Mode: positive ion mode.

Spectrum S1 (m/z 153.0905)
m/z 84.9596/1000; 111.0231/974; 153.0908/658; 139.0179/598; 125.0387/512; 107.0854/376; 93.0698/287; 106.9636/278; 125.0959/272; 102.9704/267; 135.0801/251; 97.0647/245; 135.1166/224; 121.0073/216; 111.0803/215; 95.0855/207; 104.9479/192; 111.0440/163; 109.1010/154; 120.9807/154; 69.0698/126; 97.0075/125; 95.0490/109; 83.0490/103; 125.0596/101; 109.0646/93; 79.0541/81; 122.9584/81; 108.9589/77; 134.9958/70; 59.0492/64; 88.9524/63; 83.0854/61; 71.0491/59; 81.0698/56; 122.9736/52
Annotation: Ion formula C9H13O2+; adduct and structure open. Elutes at 29.8 min.

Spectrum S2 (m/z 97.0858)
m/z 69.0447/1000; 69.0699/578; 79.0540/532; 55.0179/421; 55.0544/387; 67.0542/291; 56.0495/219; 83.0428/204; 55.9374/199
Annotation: Not annotated. Elutes at 25.3 min.

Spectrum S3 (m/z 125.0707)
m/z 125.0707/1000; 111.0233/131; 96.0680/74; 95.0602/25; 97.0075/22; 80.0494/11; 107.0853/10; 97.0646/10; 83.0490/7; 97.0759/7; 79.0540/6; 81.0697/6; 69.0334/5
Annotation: Ion formula probably C6H9N2O+. Elutes at 25.6 min.

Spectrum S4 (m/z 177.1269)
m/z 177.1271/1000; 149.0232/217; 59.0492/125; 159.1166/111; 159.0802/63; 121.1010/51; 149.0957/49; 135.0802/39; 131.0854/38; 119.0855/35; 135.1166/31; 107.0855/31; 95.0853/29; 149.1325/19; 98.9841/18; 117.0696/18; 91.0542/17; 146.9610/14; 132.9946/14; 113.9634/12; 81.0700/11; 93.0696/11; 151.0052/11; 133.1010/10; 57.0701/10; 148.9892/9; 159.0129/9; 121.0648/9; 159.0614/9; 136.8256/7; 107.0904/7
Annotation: Ion formula C12H17O+; adduct and structure open. Elutes at 30.0 min.
Peaks:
57.0701: C4H9+
59.0492: C3H7O+
81.0700: C6H9+ loss of C6H8O
91.0542: C7H7+ loss of C5H10O
93.0696: C7H9+ loss of C5H8O
95.0853: C7H11+ loss of C5H6O
107.0855: C8H11+ loss of C4H6O
117.0696: C9H9+ loss of C3H8O
119.0855: C9H11+ loss of C3H6O
121.0648: C8H9O+ loss of C4H8
121.1010: C9H13+ loss of C3H4O
131.0854: C10H11+ loss of C2H6O
133.1010: C10H13+ loss of C2H4O
135.0802: C9H11O+ loss of C3H6
135.1166: C10H15+ loss of C2H2O
149.0957: C10H13O+ loss of C2H4
149.1325: C11H17+ loss of CO
159.1166: C12H15+ loss of H2O
177.1271: C12H17O+ (precursor)

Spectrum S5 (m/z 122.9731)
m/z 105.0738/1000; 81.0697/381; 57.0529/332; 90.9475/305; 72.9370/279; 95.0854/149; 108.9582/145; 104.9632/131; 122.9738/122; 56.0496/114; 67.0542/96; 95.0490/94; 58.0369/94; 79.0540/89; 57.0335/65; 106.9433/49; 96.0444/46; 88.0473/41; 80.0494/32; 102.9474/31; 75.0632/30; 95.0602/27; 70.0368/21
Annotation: Losses from the precursor: H2O to 104.9632, CH4O to 90.9475. Elutes at 28.8 min.

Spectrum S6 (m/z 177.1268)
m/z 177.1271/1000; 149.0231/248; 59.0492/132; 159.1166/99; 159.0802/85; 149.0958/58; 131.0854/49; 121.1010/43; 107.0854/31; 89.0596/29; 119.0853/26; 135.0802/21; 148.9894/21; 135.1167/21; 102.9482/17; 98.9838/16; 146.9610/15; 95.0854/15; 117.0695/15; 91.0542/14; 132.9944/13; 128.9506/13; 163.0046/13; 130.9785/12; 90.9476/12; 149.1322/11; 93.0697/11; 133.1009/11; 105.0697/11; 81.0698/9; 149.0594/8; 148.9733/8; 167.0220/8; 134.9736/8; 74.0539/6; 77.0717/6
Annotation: Ion formula C12H17O+; adduct and structure open. Elutes at 25.9 min.
Peaks:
59.0492: C3H7O+
91.0542: C7H7+ loss of C5H10O
93.0697: C7H9+ loss of C5H8O
95.0854: C7H11+ loss of C5H6O
105.0697: C8H9+ loss of C4H8O
107.0854: C8H11+ loss of C4H6O
117.0695: C9H9+ loss of C3H8O
119.0853: C9H11+ loss of C3H6O
121.1010: C9H13+ loss of C3H4O
131.0854: C10H11+ loss of C2H6O
133.1009: C10H13+ loss of C2H4O
135.0802: C9H11O+ loss of C3H6
135.1167: C10H15+ loss of C2H2O
149.0958: C10H13O+ loss of C2H4
149.1322: C11H17+ loss of CO
159.1166: C12H15+ loss of H2O
177.1271: C12H17O+ (precursor)

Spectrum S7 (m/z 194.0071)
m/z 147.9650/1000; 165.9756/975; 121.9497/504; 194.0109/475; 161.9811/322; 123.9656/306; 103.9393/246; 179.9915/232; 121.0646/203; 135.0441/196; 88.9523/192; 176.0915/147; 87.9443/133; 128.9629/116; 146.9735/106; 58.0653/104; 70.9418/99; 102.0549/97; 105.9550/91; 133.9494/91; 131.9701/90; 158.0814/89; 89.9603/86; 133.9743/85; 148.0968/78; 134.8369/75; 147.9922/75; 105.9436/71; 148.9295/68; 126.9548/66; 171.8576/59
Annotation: Likely inorganic or metal-containing ion. Elutes at 25.7 min.

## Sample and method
Instrument: Q Exactive HF
Study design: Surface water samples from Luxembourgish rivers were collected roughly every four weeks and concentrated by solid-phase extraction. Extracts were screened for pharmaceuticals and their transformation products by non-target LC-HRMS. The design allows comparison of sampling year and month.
Method: LC-HRMS Q Exactive HF, positive mode
Setting: river, Luxembourg monitoring
Material: river surface water
Extract: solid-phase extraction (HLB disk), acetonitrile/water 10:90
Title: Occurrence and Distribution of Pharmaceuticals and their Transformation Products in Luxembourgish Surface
